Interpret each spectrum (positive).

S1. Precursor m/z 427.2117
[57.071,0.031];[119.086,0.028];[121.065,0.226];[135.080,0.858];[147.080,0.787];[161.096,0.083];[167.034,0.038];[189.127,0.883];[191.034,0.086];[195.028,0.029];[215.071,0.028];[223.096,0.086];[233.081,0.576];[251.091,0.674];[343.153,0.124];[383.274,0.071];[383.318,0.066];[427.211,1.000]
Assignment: Best ion formula, uncertain: C25H31O6+. RT 5.2 min.
Fragment ions: 121.065 = C8H9O+; 135.080 = C9H11O+; 147.080 = C10H11O+; 161.096 = C11H13O+; 167.034 = C8H7O4+; 189.127 = C13H17O+; 191.034 = C10H7O4+; 223.096 = C12H15O4+; 233.081 = C13H13O4+; 251.091 = C13H15O5+; 427.211 = C25H31O6+ (precursor)
Possible structures for C25H30O6 [M+H]+ (probability): COC(=O)C1CC2(C)C(C(=O)COC(C)=O)=CCC2C2CCC3=CC(=O)C=CC3(C)C12, p=12%; CCOC(=O)Oc1ccc(C2(c3ccc(OC(=O)OC)c(C)c3)CCCCC2)cc1C, p=9%; CC(=O)OC(OC(C)=O)C(=O)C1=CCC2C3CCC4=CC(=O)C=CC4(C)C3CCC12C, p=7%; none of these, p=72%

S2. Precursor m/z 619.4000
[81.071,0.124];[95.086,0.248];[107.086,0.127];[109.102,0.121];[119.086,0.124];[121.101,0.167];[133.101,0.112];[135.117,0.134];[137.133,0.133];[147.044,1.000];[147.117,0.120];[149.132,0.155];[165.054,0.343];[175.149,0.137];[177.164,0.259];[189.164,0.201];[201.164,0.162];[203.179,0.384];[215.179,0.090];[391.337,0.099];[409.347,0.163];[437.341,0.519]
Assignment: Tentatively 3-O-cis-Coumaroylmaslinic acid, CC1(C)CCC2(C(=O)O)CCC3(C)C(=CCC4C5(C)CC(O)C(OC(=O)C=Cc6ccc(O)cc6)C(C)(C)C5CCC43C)C2C1 or a related isomer (C39H54O6, [M+H]+). Likely class: Prenol lipids. RT 5.3 min.
Fragment ions: 81.071 = C6H9+; 95.086 = C7H11+; 107.086 = C8H11+; 109.102 = C8H13+; 119.086 = C9H11+; 121.101 = C9H13+; 133.101 = C10H13+; 135.117 = C10H15+; 137.133 = C10H17+; 147.044 = C9H7O2+; 147.117 = C11H15+; 149.132 = C11H17+; 165.054 = C9H9O3+; 175.149 = C13H19+; 177.164 = C13H21+; 189.164 = C14H21+; 201.164 = C15H21+; 203.179 = C15H23+; 215.179 = C16H23+; 391.337 = C29H43+; 409.347 = C29H45O+; 437.341 = C30H45O2+
Possible structures for C39H54O6 [M+H]+ (probability): 3-O-cis-Coumaroylmaslinic acid, CC1(C)CCC2(C(=O)O)CCC3(C)C(=CCC4C5(C)CC(O)C(OC(=O)C=Cc6ccc(O)cc6)C(C)(C)C5CCC43C)C2C1, p=12%; CC1CCC2(C(=O)O)CCC3(C)C(=CCC4C5(C)CC(O)C(OC(=O)C=Cc6ccc(O)cc6)C(C)(C)C5CCC43C)C2C1C, p=7%; coumaroylhederagenin, CC1(C)CCC2(C(=O)O)CCC3(C)C(=CCC4C5(C)CCC(O)C(C)(COC(=O)C=Cc6ccc(O)cc6)C5CCC43C)C2C1, p=3%; none of these, p=78%

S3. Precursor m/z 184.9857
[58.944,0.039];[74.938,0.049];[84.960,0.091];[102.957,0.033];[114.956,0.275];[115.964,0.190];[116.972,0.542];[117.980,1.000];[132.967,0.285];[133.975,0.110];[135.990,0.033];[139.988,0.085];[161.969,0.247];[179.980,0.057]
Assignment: Likely inorganic or metal-containing ion. RT 5.2 min.

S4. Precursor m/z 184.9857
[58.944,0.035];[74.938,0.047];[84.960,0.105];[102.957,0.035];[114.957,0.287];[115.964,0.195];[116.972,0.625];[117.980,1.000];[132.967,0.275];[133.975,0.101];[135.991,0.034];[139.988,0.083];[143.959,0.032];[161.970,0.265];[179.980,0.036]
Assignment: Likely inorganic or metal-containing ion. RT 5.1 min.

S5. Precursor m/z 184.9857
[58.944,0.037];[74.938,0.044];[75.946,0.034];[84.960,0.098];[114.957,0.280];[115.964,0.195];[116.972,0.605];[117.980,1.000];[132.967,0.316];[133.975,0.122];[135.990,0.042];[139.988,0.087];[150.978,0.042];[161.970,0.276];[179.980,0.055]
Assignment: Likely inorganic or metal-containing ion. RT 5.2 min.

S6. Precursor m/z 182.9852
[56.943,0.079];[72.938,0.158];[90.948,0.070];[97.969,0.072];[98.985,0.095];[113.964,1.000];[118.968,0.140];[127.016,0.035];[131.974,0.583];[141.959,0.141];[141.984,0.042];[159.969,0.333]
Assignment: Likely inorganic or metal-containing ion. RT 5.1 min.

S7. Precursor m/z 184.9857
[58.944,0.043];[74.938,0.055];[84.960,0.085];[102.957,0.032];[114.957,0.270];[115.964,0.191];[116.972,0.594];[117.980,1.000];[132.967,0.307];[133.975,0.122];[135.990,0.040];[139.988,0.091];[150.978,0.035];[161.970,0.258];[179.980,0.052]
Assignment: Likely inorganic or metal-containing ion. RT 5.3 min.

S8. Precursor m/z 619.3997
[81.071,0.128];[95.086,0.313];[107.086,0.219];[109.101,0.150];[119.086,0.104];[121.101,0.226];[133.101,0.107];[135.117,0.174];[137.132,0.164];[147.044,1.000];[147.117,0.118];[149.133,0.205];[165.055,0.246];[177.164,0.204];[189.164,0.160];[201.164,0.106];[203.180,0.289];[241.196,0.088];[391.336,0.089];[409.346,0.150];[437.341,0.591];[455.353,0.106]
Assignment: Tentatively 3-O-cis-Coumaroylmaslinic acid, CC1(C)CCC2(C(=O)O)CCC3(C)C(=CCC4C5(C)CC(O)C(OC(=O)C=Cc6ccc(O)cc6)C(C)(C)C5CCC43C)C2C1 or a related isomer (C39H54O6, [M+H]+). Likely class: Prenol lipids. RT 5.2 min.
Fragment ions: 81.071 = C6H9+; 95.086 = C7H11+; 107.086 = C8H11+; 109.101 = C8H13+; 119.086 = C9H11+; 121.101 = C9H13+; 133.101 = C10H13+; 135.117 = C10H15+; 137.132 = C10H17+; 147.044 = C9H7O2+; 147.117 = C11H15+; 149.133 = C11H17+; 165.055 = C9H9O3+; 177.164 = C13H21+; 189.164 = C14H21+; 201.164 = C15H21+; 203.180 = C15H23+; 241.196 = C18H25+; 391.336 = C29H43+; 409.346 = C29H45O+; 437.341 = C30H45O2+; 455.353 = C30H47O3+
Possible structures for C39H54O6 [M+H]+ (probability): 3-O-cis-Coumaroylmaslinic acid, CC1(C)CCC2(C(=O)O)CCC3(C)C(=CCC4C5(C)CC(O)C(OC(=O)C=Cc6ccc(O)cc6)C(C)(C)C5CCC43C)C2C1, p=12%; CC1CCC2(C(=O)O)CCC3(C)C(=CCC4C5(C)CC(O)C(OC(=O)C=Cc6ccc(O)cc6)C(C)(C)C5CCC43C)C2C1C, p=7%; coumaroylhederagenin, CC1(C)CCC2(C(=O)O)CCC3(C)C(=CCC4C5(C)CCC(O)C(C)(COC(=O)C=Cc6ccc(O)cc6)C5CCC43C)C2C1, p=3%; none of these, p=78%

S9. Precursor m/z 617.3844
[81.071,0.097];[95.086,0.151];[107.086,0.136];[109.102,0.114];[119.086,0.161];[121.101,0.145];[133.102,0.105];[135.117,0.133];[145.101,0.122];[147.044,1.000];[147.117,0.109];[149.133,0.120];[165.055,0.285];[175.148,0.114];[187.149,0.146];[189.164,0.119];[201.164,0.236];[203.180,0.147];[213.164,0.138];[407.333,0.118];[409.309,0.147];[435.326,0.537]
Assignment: Ion C39H53O6+, likely [M+H]+ of C39H52O6; structure open. RT 5.1 min.
Fragment ions: 81.071 = C6H9+; 95.086 = C7H11+; 107.086 = C8H11+; 109.102 = C8H13+; 119.086 = C9H11+; 121.101 = C9H13+; 133.102 = C10H13+; 135.117 = C10H15+; 145.101 = C11H13+; 147.044 = C9H7O2+; 147.117 = C11H15+; 149.133 = C11H17+; 165.055 = C9H9O3+; 175.148 = C13H19+; 187.149 = C14H19+; 189.164 = C14H21+; 201.164 = C15H21+; 203.180 = C15H23+; 213.164 = C16H21+; 407.333 = C29H43O+; 435.326 = C30H43O2+

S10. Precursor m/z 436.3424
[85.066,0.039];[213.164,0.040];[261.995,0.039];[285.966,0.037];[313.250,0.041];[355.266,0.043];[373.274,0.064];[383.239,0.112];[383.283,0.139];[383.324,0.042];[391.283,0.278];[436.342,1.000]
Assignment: Best ion formula, uncertain: C26H46NO4+. RT 5.3 min.

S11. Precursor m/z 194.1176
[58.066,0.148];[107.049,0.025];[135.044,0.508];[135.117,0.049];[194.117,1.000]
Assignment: Ion C11H16NO2+, likely [M]+ of C11H16NO2; structure open. RT 5.2 min.
Fragment ions: 58.066 = C3H8N+; 107.049 = C7H7O+ (loss of C4H9NO); 135.044 = C8H7O2+ (loss of C3H9N); 135.117 = C10H15+ (loss of CHNO2); 194.117 = C11H16NO2+ (precursor)
Possible structures for C11H16NO2 [M]+ (probability): (4-carboxyphenyl)methyl-trimethylazanium, C[N+](C)(C)Cc1ccc(C(=O)O)cc1, p=56%; (3-carboxyphenyl)methyl-trimethylazanium, C[N+](C)(C)Cc1cccc(C(=O)O)c1, p=6%; none of these, p=38%

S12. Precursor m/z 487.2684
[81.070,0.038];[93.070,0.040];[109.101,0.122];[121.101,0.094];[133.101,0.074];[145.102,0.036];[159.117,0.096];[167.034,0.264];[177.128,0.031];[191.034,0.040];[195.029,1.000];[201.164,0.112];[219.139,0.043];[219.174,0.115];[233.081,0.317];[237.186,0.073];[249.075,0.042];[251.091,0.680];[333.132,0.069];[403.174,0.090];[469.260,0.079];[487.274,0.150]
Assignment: Ion C28H39O7+, likely [M+H]+ of C28H38O7; structure open. RT 5.2 min.
Fragment ions: 93.070 = C7H9+; 109.101 = C8H13+; 121.101 = C9H13+; 133.101 = C10H13+; 159.117 = C12H15+; 167.034 = C8H7O4+; 191.034 = C10H7O4+; 195.029 = C9H7O5+; 201.164 = C15H21+; 219.139 = C14H19O2+; 219.174 = C15H23O+; 233.081 = C13H13O4+; 237.186 = C15H25O2+; 251.091 = C13H15O5+; 469.260 = C28H37O6+ (loss of H2O); 487.274 = C28H39O7+ (precursor)
Possible structures for C28H38O7 [M+H]+ (probability): Macrocarpal N, CC(=O)CCC1C(C2C(=O)CCC2(C)C(CC(C)C)c2c(O)c(C=O)c(O)c(C=O)c2O)C1(C)C, p=25%; CC(C)CC1c2c(O)c(C=O)c(O)c(C=O)c2OC2C3C(=CCC12C)C(C)(O)CCC3C(C)(C)O, p=7%; Eucalyptal B, C=C1CCC(C(C)(C)O)C2C3Oc4c(C=O)c(O)c(C=O)c(O)c4C(CC(C)C)C3(C)CCC12O, p=4%; CC(=O)C12C=C(C(C)C)CCC1(C)C(C(CC(C)C)c1c(O)c(C=O)c(O)c(C=O)c1O)CC2O, p=3%; none of these, p=61%

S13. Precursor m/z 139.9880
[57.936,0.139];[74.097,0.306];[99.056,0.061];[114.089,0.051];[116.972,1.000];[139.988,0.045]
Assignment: Likely inorganic or metal-containing ion. This scan alone may not settle the call. RT 5.2 min.

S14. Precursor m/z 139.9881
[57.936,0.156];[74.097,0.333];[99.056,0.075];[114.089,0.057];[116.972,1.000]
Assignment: Likely inorganic or metal-containing ion. This scan alone may not settle the call. RT 5.1 min.

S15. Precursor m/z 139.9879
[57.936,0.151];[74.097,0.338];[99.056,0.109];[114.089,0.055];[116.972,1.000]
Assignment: Likely inorganic or metal-containing ion. This scan alone may not settle the call. RT 5.3 min.

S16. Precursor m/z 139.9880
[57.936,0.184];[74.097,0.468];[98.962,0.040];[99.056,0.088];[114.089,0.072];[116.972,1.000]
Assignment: Likely inorganic or metal-containing ion. This scan alone may not settle the call. RT 5.1 min.

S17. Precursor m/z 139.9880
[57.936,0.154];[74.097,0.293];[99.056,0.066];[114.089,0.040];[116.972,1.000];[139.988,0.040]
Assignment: Likely inorganic or metal-containing ion. This scan alone may not settle the call. RT 5.3 min.

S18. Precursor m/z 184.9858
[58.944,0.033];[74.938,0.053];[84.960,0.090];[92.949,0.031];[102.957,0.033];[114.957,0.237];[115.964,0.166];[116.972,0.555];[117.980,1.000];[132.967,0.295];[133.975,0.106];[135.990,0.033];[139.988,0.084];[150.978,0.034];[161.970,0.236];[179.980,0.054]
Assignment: Likely inorganic or metal-containing ion. RT 5.1 min.

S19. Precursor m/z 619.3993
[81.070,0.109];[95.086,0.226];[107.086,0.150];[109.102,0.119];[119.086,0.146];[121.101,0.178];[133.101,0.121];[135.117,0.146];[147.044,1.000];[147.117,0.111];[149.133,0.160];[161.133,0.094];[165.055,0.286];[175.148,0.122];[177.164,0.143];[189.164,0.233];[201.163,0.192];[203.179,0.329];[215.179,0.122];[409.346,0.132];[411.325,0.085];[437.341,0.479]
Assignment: Tentatively 3-O-cis-Coumaroylmaslinic acid, CC1(C)CCC2(C(=O)O)CCC3(C)C(=CCC4C5(C)CC(O)C(OC(=O)C=Cc6ccc(O)cc6)C(C)(C)C5CCC43C)C2C1 or a related isomer (C39H54O6, [M+H]+). Likely class: Prenol lipids. RT 5.3 min.
Fragment ions: 81.070 = C6H9+; 95.086 = C7H11+; 107.086 = C8H11+; 109.102 = C8H13+; 119.086 = C9H11+; 121.101 = C9H13+; 133.101 = C10H13+; 135.117 = C10H15+; 147.044 = C9H7O2+; 147.117 = C11H15+; 149.133 = C11H17+; 161.133 = C12H17+; 165.055 = C9H9O3+; 175.148 = C13H19+; 177.164 = C13H21+; 189.164 = C14H21+; 201.163 = C15H21+; 203.179 = C15H23+; 215.179 = C16H23+; 409.346 = C29H45O+; 411.325 = C28H43O2+; 437.341 = C30H45O2+
Possible structures for C39H54O6 [M+H]+ (probability): 3-O-cis-Coumaroylmaslinic acid, CC1(C)CCC2(C(=O)O)CCC3(C)C(=CCC4C5(C)CC(O)C(OC(=O)C=Cc6ccc(O)cc6)C(C)(C)C5CCC43C)C2C1, p=17%; CC1CCC2(C(=O)O)CCC3(C)C(=CCC4C5(C)CC(O)C(OC(=O)C=Cc6ccc(O)cc6)C(C)(C)C5CCC43C)C2C1C, p=9%; none of these, p=74%

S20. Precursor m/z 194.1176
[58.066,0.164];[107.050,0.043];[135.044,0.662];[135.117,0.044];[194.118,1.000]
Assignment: Ion C11H16NO2+, likely [M]+ of C11H16NO2; structure open. RT 5.1 min.
Fragment ions: 58.066 = C3H8N+; 107.050 = C7H7O+ (loss of C4H9NO); 135.044 = C8H7O2+ (loss of C3H9N); 135.117 = C10H15+ (loss of CHNO2); 194.118 = C11H16NO2+ (precursor)
Possible structures for C11H16NO2 [M]+ (probability): (4-carboxyphenyl)methyl-trimethylazanium, C[N+](C)(C)Cc1ccc(C(=O)O)cc1, p=57%; (3-carboxyphenyl)methyl-trimethylazanium, C[N+](C)(C)Cc1cccc(C(=O)O)c1, p=6%; none of these, p=37%

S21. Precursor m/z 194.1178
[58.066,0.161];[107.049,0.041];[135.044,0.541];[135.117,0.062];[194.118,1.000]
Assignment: Ion C11H16NO2+, likely [M]+ of C11H16NO2; structure open. RT 5.2 min.
Fragment ions: 58.066 = C3H8N+; 107.049 = C7H7O+ (loss of C4H9NO); 135.044 = C8H7O2+ (loss of C3H9N); 135.117 = C10H15+ (loss of CHNO2); 194.118 = C11H16NO2+ (precursor)
Possible structures for C11H16NO2 [M]+ (probability): (4-carboxyphenyl)methyl-trimethylazanium, C[N+](C)(C)Cc1ccc(C(=O)O)cc1, p=57%; (3-carboxyphenyl)methyl-trimethylazanium, C[N+](C)(C)Cc1cccc(C(=O)O)c1, p=6%; none of these, p=37%

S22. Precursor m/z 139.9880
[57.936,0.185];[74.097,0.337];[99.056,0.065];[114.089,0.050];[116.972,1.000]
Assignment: Likely inorganic or metal-containing ion. This scan alone may not settle the call. RT 5.2 min.

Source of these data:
Sample origin: Eucalyptus camaldulensis
Instrument: Q Exactive
Sample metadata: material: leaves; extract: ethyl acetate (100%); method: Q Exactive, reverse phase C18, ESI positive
Title: sdiv ecometabolomics toydataset
Accession: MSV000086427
